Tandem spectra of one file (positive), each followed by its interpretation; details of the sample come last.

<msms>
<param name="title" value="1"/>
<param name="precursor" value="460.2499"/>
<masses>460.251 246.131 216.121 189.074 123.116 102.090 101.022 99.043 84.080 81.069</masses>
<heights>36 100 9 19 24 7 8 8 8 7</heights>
<ion>"C22H38NO9+ precursor" "C11H20NO5+" "C10H18NO4+" "C8H13O5+" "C9H15+" "C5H12NO+" "C4H5O3+" "C5H7O2+" "C5H10N+" "C6H9+"</ion>
</msms>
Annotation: C22H38NO9+; most likely C22H37NO9 as [M+H]+. No structure assigned. Estimated probability 0.87. Observed at 2.1 min.
Structure candidates for C22H37NO9 [M+H]+, most likely first: COC(=O)CCC(=O)OC1CC(C)(C)N(CCOC(=O)CCC(=O)OCCO)C(C)(C)C1 (in silico): 20%; other: 80%

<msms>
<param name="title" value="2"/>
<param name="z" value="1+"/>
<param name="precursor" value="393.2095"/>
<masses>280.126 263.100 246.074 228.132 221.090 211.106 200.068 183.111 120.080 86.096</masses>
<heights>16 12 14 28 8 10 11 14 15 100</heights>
<ion>"C13H18N3O4+" "C13H15N2O4+" "C13H12NO4+" "C10H18N3O3+" "C11H13N2O3+" "C10H15N2O3+" "C12H10NO2+" "C9H15N2O2+" "C8H10N+" "C5H12N+"</ion>
</msms>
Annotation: Tentatively Leu-Asn-Phe, CC(C)CC(N)C(=O)NC(CC(N)=O)C(=O)NC(Cc1ccccc1)C(=O)O or a related isomer (C19H28N4O5, [M+H]+). Likely class: Polypeptides. Estimated probability 0.52. Observed at 2.1 min.
Structure candidates for C19H28N4O5 [M+H]+, most likely first: Leu-Asn-Phe, CC(C)CC(N)C(=O)NC(CC(N)=O)C(=O)NC(Cc1ccccc1)C(=O)O: 30%; Ile-Asn-Phe, CCC(C)C(N)C(=O)NC(CC(N)=O)C(=O)NC(Cc1ccccc1)C(=O)O: 10%; other: 60%

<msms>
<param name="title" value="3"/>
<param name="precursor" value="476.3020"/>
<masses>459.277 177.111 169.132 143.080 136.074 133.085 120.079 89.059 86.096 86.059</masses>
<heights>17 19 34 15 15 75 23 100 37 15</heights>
<ion>"C20H43O11+" "C8H17O4+" "" "" "" "C6H13O3+" "" "C4H9O2+" "" ""</ion>
</msms>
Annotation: Ion formula probably C20H46NO11+. This scan alone may not settle the call. Estimated probability 0.73. Observed at 2.1 min.

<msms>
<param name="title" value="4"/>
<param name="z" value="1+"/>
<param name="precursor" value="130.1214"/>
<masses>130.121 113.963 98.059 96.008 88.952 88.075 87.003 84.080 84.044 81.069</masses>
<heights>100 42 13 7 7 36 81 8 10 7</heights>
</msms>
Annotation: C7H16NO+; most likely C7H15NO as [M+H]+. No structure assigned. Observed at 2.2 min.

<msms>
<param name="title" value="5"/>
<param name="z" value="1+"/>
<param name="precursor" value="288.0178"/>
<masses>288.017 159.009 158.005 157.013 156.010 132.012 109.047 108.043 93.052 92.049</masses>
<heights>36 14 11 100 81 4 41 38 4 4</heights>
<ion>"C10H11ClN3O3S+ precursor" "C6H7O3S+" "" "" "C6H6NO2S+ (piece *S(=O)(=O)c1ccc(N)cc1)" "" "" "C6H6NO+" "" "C6H6N+ (piece *c1ccc(N)cc1)"</ion>
</msms>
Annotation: [M+H]+ of C10H10ClN3O3S, probably Cc1onc(NS(=O)(=O)c2ccc(N)cc2)c1Cl. Estimated probability 0.73. Observed at 2.3 min.
Structure candidates for C10H10ClN3O3S [M+H]+, most likely first: Cc1onc(NS(=O)(=O)c2ccc(N)cc2)c1Cl: 73%; other: 27%

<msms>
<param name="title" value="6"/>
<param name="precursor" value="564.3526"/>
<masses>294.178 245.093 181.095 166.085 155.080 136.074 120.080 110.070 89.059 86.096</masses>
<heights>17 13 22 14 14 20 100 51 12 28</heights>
<ion>"" "C18H13O+" "" "C9H12NO2+" "" "" "" "" "C4H9O2+" ""</ion>
</msms>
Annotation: Ion formula C24H54NO13+; adduct and structure open. Likely class: Organooxygen compounds. This scan alone may not settle the call. Estimated probability 0.95. Observed at 2.3 min.

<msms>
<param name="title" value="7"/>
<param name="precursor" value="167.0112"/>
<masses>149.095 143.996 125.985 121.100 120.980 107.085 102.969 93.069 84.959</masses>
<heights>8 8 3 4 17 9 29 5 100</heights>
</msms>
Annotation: Likely inorganic or metal-containing ion. Estimated probability 0.80. Observed at 2.3 min.

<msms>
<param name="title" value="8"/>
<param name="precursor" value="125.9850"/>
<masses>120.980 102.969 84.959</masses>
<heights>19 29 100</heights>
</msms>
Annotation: Likely calcium adduct ion: CaC3H4NO2+. Estimated probability 0.65. Observed at 2.4 min.

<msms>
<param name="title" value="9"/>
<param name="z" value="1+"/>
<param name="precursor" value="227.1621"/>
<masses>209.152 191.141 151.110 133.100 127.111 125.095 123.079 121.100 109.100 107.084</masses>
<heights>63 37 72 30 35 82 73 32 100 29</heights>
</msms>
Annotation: Precursor loses H2O to 209.152, 2 H2O to 191.141. By mass alone: 151.110 C10H15O+, 127.111 C8H15O+, 125.095 C8H13O+, 123.079 C8H11O+, 121.100 C9H13+, 109.100 C8H13+, 107.084 C8H11+. Observed at 2.4 min.

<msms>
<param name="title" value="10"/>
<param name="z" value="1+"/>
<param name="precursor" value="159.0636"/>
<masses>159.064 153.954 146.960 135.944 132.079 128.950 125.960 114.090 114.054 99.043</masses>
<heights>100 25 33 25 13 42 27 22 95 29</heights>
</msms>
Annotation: Ion formula probably C7H11O4+. This scan alone may not settle the call. Observed at 2.4 min.

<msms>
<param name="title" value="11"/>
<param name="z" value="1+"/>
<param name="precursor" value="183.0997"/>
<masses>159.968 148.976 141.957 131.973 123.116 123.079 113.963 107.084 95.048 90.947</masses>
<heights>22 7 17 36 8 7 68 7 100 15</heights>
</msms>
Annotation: Ion formula probably C10H15O3+. Possibly formed in the source. Some main peaks are unassigned, so the spectrum may be mixed. Observed at 2.4 min.

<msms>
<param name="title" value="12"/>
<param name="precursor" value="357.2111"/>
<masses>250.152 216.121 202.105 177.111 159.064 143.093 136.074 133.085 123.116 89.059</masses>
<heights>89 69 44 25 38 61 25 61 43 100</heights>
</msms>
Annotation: By mass alone: 136.074 C8H10NO+, 133.085 C6H13O3+, 123.116 C9H15+, 89.059 C4H9O2+. Commonly read as 136.074 (tyrosine immonium), 133.085 (polyethylene glycol unit), 89.059 (polyethylene glycol unit), though other structures fit. Observed at 2.5 min.

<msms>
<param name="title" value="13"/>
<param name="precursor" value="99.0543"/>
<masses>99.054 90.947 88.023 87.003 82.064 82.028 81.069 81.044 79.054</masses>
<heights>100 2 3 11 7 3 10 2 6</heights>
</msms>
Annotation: C4H7N2O+; most likely C4H6N2O as [M+H]+. No structure assigned. Observed at 2.5 min.

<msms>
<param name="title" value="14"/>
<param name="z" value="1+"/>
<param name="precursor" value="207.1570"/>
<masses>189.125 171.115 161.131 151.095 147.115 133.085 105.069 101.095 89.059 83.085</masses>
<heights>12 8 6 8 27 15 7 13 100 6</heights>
<ion>"" "" "" "C6H15O4+" "" "C6H13O3+" "C8H9+" "C6H13O+" "C4H9O2+" "C6H11+"</ion>
</msms>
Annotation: [M+H]+ of C10H22O4; probably Triethylene glycol monobutyl ether, CCCCOCCOCCOCCO or a near isomer. Likely class: Organooxygen compounds. Estimated probability 0.71. Observed at 2.6 min.
Structure candidates for C10H22O4 [M+H]+, most likely first: Triethylene glycol monobutyl ether, CCCCOCCOCCOCCO: 27%; other: 73%

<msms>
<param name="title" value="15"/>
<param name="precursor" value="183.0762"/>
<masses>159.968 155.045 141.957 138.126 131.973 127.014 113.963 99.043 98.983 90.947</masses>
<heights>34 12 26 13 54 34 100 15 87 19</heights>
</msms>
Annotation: Ion formula probably C6H16O4P+. This scan alone may not settle the call. Some main peaks are unassigned, so the spectrum may be mixed. Observed at 2.6 min.

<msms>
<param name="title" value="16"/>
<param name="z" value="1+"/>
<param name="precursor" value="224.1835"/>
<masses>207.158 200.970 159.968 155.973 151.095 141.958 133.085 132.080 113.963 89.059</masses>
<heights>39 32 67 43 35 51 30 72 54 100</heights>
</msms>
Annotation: Best structure, with high confidence: Triethylene glycol monobutyl ether, CCCCOCCOCCOCCO (C10H22O4, [M+NH4]+). Some main peaks are unassigned, so the spectrum may be mixed. Observed at 2.6 min.

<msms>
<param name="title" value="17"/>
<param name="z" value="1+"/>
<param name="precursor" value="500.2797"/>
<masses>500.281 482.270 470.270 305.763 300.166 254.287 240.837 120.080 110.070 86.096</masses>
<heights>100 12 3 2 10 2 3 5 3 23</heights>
<ion>"C24H39N5NaO5+ precursor" "C24H37N5NaO4+" "C23H37N5NaO4+" "" "C15H23N3NaO2+" "" "" "C8H10N+" "C5H8N3+" "C5H12N+"</ion>
</msms>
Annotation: Tentatively CC(C)CC(NC(=O)C(CC(C)C)NC(=O)C(Cc1ccccc1)NC(=O)C(N)CO)C(N)=O or a related isomer (C24H39N5O5, [M+Na]+). Likely class: Polypeptides. This scan alone may not settle the call. Estimated probability 0.51. Observed at 2.7 min.

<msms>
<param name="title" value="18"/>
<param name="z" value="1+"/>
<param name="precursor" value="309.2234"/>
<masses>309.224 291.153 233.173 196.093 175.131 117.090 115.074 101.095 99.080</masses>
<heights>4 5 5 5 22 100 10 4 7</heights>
<ion>"C15H33O6+ precursor" "" "C12H25O4+" "" "C9H19O3+" "C6H13O2+" "C6H11O2+" "" "C6H11O+"</ion>
</msms>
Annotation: Tentatively PPG (5), CC(O)COC(C)COC(C)COC(C)COC(C)CO or a related isomer (C15H32O6, [M+H]+). Likely class: Organooxygen compounds. Estimated probability 0.51. Observed at 2.7 min.
Structure candidates for C15H32O6 [M+H]+, most likely first: PPG (5), CC(O)COC(C)COC(C)COC(C)COC(C)CO: 20%; OCCCOCCCOCCCOCCCOCCCO: 10%; CC(O)COCC(C)OC(C)COCC(C)OC(C)CO: 8%; CC(O)COC(C)COCC(C)OCC(C)OCC(C)O: 5%; CC(O)COCC(C)OCC(C)OCC(C)OCC(C)O (in silico): 3%; other: 54%

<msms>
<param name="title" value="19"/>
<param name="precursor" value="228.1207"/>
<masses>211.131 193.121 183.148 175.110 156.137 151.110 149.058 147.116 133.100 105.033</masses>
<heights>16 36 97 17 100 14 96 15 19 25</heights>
<ion>"" "" "" "" "C9H18NO+" "C10H15O+" "C9H9O2+" "" "C10H13+" "C7H5O+"</ion>
</msms>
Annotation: Ion formula probably C11H18NO4+. This scan alone may not settle the call. Estimated probability 0.69. Observed at 2.7 min.
Structure candidates for C11H14O4 [M+NH4]+, most likely first: 2-(2-Hydroxyethoxy)ethyl benzoate, O=C(OCCOCCO)c1ccccc1: 22%; other: 78%

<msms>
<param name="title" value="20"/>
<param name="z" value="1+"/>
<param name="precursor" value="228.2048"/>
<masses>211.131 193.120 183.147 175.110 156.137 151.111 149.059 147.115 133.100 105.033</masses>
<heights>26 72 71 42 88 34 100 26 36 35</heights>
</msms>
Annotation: Ion formula probably C12H26N3O+. This scan alone may not settle the call. Observed at 2.7 min.

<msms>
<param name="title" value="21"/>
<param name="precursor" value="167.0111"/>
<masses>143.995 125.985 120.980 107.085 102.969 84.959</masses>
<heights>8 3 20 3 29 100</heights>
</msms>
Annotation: Likely inorganic or metal-containing ion. Estimated probability 0.80. Observed at 2.8 min.

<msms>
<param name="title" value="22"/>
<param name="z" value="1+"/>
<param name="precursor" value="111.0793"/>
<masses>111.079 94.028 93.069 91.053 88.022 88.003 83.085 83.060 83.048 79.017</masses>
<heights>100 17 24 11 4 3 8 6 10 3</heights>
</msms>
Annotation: C7H11O+; most likely C7H10O as [M+H]+. No structure assigned. Observed at 2.8 min.

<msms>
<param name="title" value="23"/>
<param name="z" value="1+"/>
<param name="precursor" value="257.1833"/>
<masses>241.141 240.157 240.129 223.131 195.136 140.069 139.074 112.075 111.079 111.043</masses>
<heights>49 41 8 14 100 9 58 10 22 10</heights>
<ion>"" "C13H22NO3+" "" "" "C12H19O2+" "C7H10NO2+" "C8H11O2+" "C6H10NO+" "C7H11O+" "C6H7O2+"</ion>
</msms>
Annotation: C13H25N2O3+; most likely C13H21NO3 as [M+NH4]+. No structure assigned. Estimated probability 0.81. Observed at 2.8 min.

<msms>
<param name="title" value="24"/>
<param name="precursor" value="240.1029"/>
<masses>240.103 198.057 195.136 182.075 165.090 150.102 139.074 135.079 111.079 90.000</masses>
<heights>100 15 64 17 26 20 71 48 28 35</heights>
<ion>"C12H18NO2S+ precursor" "C9H12NO2S+" "" "C10H14OS+•" "C10H13O2+" "C10H14O+•" "C8H11O2+" "C9H11O+" "C7H11O+" "C2H4NOS+"</ion>
</msms>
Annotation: Ion formula probably C12H18NO2S+. Estimated probability 0.53. Observed at 2.8 min.

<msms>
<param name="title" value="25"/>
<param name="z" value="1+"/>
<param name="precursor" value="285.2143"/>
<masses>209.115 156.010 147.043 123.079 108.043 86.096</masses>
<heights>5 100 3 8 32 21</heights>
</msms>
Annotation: Ion formula probably C15H29N2O3+. Another ion of the same compound would help confirm this. Some main peaks are unassigned, so the spectrum may be mixed. Observed at 2.8 min.

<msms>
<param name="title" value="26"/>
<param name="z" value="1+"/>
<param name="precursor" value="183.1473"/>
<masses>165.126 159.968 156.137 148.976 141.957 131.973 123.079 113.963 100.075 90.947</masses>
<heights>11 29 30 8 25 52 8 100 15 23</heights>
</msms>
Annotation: Ion formula probably C10H19N2O+. This scan alone may not settle the call. Some main peaks are unassigned, so the spectrum may be mixed. Observed at 2.8 min.

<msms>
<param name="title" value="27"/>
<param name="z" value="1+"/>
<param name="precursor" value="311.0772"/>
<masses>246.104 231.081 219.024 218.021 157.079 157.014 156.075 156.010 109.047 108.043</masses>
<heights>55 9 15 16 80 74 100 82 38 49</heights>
<ion>"" "" "" "C6H8N3O4S+ (piece *S(=O)(=O)Nc1cc(OC)nc(OC)n1)" "" "" "C6H10N3O2+ (piece *Nc1cc(OC)nc(OC)n1)" "C6H6NO2S+ (piece *S(=O)(=O)c1ccc(N)cc1)" "" "C6H6NO+"</ion>
</msms>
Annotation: [M+H]+ of C12H14N4O4S, probably Sulfadimethoxine, COc1cc(NS(=O)(=O)c2ccc(N)cc2)nc(OC)n1. Likely class: Benzene and substituted derivatives. Estimated probability 0.71. Observed at 2.9 min.
Structure candidates for C12H14N4O4S [M+H]+, most likely first: Sulfadimethoxine, COc1cc(NS(=O)(=O)c2ccc(N)cc2)nc(OC)n1: 71%; sulphamoprine, COc1cc(OC)nc(NS(=O)(=O)c2ccc(N)cc2)n1: 17%; Sulfadoxine, COc1ncnc(NS(=O)(=O)c2ccc(N)cc2)c1OC: 6%; other: 6%

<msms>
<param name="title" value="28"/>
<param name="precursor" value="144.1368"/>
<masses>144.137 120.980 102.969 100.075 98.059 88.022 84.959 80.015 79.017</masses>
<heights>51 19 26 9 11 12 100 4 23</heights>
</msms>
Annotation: Ion formula C8H18NO+; adduct and structure open. This scan alone may not settle the call. Some main peaks are unassigned, so the spectrum may be mixed. Observed at 2.9 min.

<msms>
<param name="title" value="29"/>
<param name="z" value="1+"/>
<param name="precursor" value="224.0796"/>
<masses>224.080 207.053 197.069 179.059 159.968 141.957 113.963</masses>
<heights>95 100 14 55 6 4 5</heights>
<ion>"C13H10N3O+ precursor" "C13H7N2O+" "C12H9N2O+" "C12H7N2+" "" "" ""</ion>
</msms>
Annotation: [M+H]+ of C13H9N3O, probably phenazine-1-carboxamide, NC(=O)c1cccc2nc3ccccc3nc12. Likely class: Diazanaphthalenes. Estimated probability 0.86. Observed at 3.0 min.
Structure candidates for C13H9N3O [M+H]+, most likely first: phenazine-1-carboxamide, NC(=O)c1cccc2nc3ccccc3nc12: 86%; other: 14%

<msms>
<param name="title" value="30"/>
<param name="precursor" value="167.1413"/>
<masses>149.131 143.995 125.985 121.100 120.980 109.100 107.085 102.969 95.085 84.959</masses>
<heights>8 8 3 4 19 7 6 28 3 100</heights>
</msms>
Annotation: Ion formula C11H19O+; adduct and structure open. Some main peaks are unassigned, so the spectrum may be mixed. Observed at 3.0 min.

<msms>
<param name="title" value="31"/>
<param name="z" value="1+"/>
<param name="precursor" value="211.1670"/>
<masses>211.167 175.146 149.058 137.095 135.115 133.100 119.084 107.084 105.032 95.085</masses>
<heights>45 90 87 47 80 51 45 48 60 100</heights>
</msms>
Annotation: Precursor loses 2 H2O to 175.146. By mass alone: 137.095 C9H13O+, 135.115 C10H15+, 107.084 C8H11+, 95.085 C7H11+. Observed at 3.0 min.

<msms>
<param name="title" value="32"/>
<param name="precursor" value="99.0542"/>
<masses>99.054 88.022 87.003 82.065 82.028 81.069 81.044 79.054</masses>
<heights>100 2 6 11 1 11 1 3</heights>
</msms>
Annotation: C4H7N2O+; most likely C4H6N2O as [M+H]+. No structure assigned. Observed at 3.1 min.

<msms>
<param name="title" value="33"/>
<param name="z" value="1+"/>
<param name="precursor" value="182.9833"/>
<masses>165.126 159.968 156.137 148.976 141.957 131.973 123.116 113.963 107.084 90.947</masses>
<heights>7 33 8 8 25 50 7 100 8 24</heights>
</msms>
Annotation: Likely inorganic or metal-containing ion. Estimated probability 0.80. Observed at 3.1 min.

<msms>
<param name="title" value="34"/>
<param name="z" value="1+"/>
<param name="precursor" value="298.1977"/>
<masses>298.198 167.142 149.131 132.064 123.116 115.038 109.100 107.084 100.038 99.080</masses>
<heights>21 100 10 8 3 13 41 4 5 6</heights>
<ion>"C16H28NO4+ precursor" "C11H19O+" "C11H17+" "C5H10NO3+" "" "C5H7O3+" "C8H13+" "C8H11+" "C4H6NO2+" "C6H11O+"</ion>
</msms>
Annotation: Ion formula probably C16H28NO4+. Estimated probability 0.85. Observed at 3.2 min.

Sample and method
Organism: Homo sapiens
MS platform: Q Exactive
Study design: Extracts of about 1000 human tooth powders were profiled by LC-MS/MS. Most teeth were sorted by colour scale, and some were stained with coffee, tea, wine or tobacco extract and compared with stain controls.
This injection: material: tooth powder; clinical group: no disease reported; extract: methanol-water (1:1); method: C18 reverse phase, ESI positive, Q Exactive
Title: phase2 1000 teeth
Keywords: Teeth, Stains
Repository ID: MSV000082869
